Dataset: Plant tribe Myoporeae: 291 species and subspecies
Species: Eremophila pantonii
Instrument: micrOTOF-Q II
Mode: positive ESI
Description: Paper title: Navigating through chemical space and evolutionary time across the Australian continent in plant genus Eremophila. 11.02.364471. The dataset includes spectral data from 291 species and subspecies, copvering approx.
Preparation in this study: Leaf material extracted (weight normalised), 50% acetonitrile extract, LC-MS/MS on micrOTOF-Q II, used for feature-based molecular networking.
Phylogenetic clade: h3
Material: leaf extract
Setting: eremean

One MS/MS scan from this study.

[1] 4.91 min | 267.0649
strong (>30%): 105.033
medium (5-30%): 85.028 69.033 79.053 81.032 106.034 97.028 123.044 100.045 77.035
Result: Best ion formula, uncertain: C16H11O4+. (p = 0.52)
